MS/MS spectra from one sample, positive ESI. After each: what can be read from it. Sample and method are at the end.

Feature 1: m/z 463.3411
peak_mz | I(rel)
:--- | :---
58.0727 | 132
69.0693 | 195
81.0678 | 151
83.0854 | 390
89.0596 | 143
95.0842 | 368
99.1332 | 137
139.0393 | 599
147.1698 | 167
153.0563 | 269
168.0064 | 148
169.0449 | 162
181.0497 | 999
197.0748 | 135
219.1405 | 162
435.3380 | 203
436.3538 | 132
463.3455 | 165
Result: Tentative composition C28H47O5+. Elutes at 1401 s.

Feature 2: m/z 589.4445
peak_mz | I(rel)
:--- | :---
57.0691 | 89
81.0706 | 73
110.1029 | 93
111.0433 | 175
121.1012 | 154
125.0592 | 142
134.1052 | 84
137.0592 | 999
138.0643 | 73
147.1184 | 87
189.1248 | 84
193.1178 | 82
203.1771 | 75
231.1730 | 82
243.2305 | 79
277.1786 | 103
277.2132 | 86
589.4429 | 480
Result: Tentative composition C36H61O6+. (p = 0.80). Elutes at 1418 s.
Peaks:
  589.4429 C36H61O6+ (precursor)
  277.1786 C17H25O3+
  243.2305 C15H31O2+
  231.1730 C16H23O+
  137.0592 C8H9O2+
  125.0592 C7H9O2+
  121.1012 C9H13+
  111.0433 C6H7O2+
  81.0706 C6H9+
  57.0691 C4H9+

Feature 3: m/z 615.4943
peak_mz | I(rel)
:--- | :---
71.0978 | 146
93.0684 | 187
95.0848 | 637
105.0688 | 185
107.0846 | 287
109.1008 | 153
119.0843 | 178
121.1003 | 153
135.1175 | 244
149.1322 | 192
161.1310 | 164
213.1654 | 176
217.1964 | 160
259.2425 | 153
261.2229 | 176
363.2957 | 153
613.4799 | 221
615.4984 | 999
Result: Tentative composition C39H67O5+. Elutes at 1472 s.

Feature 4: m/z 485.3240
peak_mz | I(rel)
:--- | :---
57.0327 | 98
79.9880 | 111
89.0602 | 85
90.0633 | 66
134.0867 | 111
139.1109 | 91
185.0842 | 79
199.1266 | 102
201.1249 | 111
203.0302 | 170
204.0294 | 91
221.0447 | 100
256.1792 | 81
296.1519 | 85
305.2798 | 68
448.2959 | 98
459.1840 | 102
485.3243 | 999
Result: Tentative composition C28H46NaO5+. This ion alone may not settle the call. Elutes at 1496 s.

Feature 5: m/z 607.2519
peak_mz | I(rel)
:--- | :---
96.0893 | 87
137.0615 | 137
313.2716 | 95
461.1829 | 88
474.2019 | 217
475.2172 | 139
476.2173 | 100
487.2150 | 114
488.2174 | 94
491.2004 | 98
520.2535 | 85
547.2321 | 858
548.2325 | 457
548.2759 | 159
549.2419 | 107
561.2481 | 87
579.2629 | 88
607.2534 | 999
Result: Tentative composition C35H35N4O6+. (p = 0.57). Elutes at 1419 s.
Peaks:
  607.2534 C35H35N4O6+ (precursor)
  561.2481 C34H33N4O4+ (loss of CH2O2)
  548.2325 C34H32N2O5+•
  547.2321 C33H31N4O4+ (loss of C2H4O2)
  491.2004 C34H25N3O+•
  488.2174 C28H30N3O5+ (loss of C7H5NO)
  487.2150 C33H29NO3+•
  476.2173 C27H30N3O5+ (loss of C8H5NO)
  474.2019 C27H28N3O5+ (loss of C8H7NO)

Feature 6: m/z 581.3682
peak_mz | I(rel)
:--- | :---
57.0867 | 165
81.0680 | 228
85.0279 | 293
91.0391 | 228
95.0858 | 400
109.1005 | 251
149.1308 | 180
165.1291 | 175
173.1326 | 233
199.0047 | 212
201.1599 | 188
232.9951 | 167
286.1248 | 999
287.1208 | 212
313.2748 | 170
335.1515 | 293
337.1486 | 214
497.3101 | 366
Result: Low-mass fragments fit 173.1326 C13H17+, 109.1005 C8H13+, 95.0858 C7H11+, 91.0391 C3H7O3+, 85.0279 C4H5O2+. Elutes at 1447 s.

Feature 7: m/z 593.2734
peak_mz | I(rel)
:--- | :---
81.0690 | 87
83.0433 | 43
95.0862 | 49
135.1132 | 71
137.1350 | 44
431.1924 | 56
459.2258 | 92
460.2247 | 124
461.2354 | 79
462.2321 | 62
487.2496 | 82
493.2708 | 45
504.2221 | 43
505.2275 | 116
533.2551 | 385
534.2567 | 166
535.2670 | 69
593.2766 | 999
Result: Tentative composition C35H37N4O5+. This scan alone may not settle the call. (p = 0.80). Elutes at 1503 s.
Peaks:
  593.2766 C35H37N4O5+ (precursor)
  535.2670 C33H35N4O3+ (loss of C2H2O2)
  533.2551 C33H33N4O3+ (loss of C2H4O2)
  461.2354 C30H29N4O+ (loss of C5H8O4)
  459.2258 C28H31N2O4+ (loss of C7H6N2O)
  135.1132 C5H15N2O2+
  95.0862 C7H11+
  81.0690 C6H9+

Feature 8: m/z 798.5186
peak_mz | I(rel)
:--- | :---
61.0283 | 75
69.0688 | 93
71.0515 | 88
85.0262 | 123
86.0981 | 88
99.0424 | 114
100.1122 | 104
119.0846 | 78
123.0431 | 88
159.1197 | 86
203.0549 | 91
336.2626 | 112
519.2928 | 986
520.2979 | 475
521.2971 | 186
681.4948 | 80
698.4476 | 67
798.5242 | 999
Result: Tentative composition C43H77NO10P+. This scan alone may not settle the call. Elutes at 1443 s.

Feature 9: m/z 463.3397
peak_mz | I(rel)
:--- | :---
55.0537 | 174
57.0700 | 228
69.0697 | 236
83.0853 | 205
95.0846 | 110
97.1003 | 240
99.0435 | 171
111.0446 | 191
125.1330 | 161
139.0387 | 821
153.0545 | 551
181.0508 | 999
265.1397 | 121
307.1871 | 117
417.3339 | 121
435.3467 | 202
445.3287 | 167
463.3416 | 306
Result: Ion formula C28H47O5+; adduct and structure open. (p = 0.98). Elutes at 1493 s.
Peaks:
  463.3416 C28H47O5+ (precursor)
  445.3287 C28H45O4+ (loss of H2O)
  435.3467 C27H47O4+ (loss of CO)
  417.3339 C27H45O3+ (loss of CH2O2)
  153.0545 C8H9O3+
  139.0387 C7H7O3+
  125.1330 C9H17+
  111.0446 C6H7O2+
  99.0435 C5H7O2+
  97.1003 C7H13+
  95.0846 C7H11+
  83.0853 C6H11+
  69.0697 C5H9+
  57.0700 C4H9+
  55.0537 C4H7+

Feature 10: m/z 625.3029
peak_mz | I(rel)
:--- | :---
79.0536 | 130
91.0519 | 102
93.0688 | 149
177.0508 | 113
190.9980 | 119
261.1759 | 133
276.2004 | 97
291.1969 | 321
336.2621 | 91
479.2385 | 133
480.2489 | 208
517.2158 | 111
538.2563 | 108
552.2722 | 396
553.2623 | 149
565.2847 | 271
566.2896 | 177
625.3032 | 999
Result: Neutral losses: C2H4O2 to 565.2847. Low-mass fragments fit 79.0536 C6H7+. Elutes at 1434 s.

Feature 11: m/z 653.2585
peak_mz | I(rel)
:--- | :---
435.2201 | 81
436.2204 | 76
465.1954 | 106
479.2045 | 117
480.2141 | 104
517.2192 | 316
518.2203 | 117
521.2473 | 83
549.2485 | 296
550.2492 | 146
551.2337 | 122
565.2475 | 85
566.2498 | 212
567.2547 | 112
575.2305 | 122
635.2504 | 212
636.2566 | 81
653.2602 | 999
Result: Tentative composition C36H37N4O8+. (p = 0.55). Elutes at 1454 s.
Peaks:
  653.2602 C36H37N4O8+ (precursor)
  635.2504 C36H35N4O7+ (loss of H2O)
  575.2305 C34H31N4O5+ (loss of C2H6O3)
  565.2475 C35H35NO6+•
  436.2204 C25H30N3O4+

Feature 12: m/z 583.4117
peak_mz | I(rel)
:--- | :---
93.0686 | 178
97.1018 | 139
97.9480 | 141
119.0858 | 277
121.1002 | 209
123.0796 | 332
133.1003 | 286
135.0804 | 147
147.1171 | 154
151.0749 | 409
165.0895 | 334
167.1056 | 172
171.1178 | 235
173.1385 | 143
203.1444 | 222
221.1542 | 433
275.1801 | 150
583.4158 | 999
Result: Tentative composition C40H55O3+. Elutes at 1441 s.

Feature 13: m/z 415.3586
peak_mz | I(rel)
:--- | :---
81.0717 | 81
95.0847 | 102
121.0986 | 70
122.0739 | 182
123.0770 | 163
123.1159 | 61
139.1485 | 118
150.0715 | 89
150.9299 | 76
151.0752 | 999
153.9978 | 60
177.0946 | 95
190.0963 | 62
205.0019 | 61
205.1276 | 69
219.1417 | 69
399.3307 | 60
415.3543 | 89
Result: Low-mass fragments fit 139.1485 C10H19+, 123.1159 C9H15+, 95.0847 C7H11+. Elutes at 1475 s.

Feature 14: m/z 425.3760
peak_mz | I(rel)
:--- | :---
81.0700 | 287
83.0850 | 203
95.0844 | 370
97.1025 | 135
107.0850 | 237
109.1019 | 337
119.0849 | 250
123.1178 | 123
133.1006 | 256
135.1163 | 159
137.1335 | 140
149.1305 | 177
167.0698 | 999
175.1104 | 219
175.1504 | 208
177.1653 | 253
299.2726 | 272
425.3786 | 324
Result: Ion formula C30H49O+; adduct and structure open. (p = 0.98). Elutes at 1487 s.
Possible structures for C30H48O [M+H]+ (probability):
  Lupenone, C=C(C)C1CCC2(C)CCC3(C)C(CCC4C5(C)CCC(=O)C(C)(C)C5CCC43C)C12: 0.25
  something else: 0.75
Peaks:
  425.3786 C30H49O+ (precursor)
  299.2726 C22H35+ (loss of C8H14O)
  175.1104 C12H15O+
  135.1163 C10H15+
  133.1006 C10H13+
  119.0849 C9H11+
  109.1019 C8H13+
  107.0850 C8H11+
  95.0844 C7H11+
  83.0850 C6H11+
  81.0700 C6H9+

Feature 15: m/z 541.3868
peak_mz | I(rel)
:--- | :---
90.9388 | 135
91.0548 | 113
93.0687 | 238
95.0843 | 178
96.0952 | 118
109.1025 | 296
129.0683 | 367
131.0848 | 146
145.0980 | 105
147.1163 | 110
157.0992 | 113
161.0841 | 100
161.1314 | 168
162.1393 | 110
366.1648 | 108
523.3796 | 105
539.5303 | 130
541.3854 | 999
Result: Tentative composition C34H53O5+. Elutes at 1447 s.

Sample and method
Sample origin: Nepenthes x ventrata
Instrument: Bruker Daltonics maXis series
Preparation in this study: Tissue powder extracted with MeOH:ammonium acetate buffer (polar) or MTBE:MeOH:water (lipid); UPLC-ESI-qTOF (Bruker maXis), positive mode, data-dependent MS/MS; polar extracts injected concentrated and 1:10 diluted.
Material: leaf blade
Time: 72 h
Extract: polar (methanol buffer)
Treatment: untreated (no prey)
Method: concentrated injection, positive mode
Data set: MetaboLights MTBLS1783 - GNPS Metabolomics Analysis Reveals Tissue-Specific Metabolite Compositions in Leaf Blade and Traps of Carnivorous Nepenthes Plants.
